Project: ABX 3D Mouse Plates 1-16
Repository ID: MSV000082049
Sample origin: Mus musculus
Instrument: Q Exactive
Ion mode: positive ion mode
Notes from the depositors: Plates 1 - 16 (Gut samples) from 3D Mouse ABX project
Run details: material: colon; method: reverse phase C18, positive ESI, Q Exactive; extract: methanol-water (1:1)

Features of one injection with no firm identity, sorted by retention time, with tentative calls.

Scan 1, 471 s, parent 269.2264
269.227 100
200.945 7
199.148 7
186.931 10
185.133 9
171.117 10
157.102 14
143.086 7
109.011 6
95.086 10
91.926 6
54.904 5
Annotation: Best ion formula, uncertain: C20H29+. Confidence 0.86.
Peak assignments: 95.086 C7H11+ (C13H18 lost); 143.086 C11H11+ (C9H18 lost); 157.102 C12H13+ (C8H16 lost); 171.117 C13H15+ (C7H14 lost); 185.133 C14H17+ (C6H12 lost); 199.148 C15H19+ (C5H10 lost); 269.227 precursor

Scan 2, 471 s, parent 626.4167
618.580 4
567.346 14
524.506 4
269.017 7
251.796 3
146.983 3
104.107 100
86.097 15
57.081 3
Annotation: Best ion formula, uncertain: C32H62NNaO7P+. Likely class: Glycerophospholipids. Confidence 0.67.
Peak assignments: 86.097 C5H12N+; 104.107 C5H14NO+; 567.346 C29H53NaO7P+ (C3H9N lost)

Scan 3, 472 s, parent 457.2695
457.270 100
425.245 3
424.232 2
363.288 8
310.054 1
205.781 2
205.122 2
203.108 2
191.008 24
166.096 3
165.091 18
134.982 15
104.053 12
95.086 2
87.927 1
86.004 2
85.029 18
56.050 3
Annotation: Best ion formula, uncertain: C22H43NaO6P+. Confidence 0.69.
Structure candidates for C22H43O6P [M+Na]+, most likely first: CCCCCCCCCCCCCCCCCC(=O)OCC1COP(=O)(OC)O1 (in silico) 11%; CCCCCCCCC=CCCCCCCCC1OCC(COP(=O)(O)OC)O1 (in silico) 4%; other 85%
Peak assignments: 85.029 C4H5O2+; 95.086 C7H11+; 134.982 CH5NaO4P+; 165.091 C10H13O2+; 191.008 C4H9NaO5P+; 203.108 C13H15O2+; 363.288 C21H40NaO3+ (CH3O3P lost); 425.245 C21H39NaO5P+ (CH4O lost); 457.270 precursor
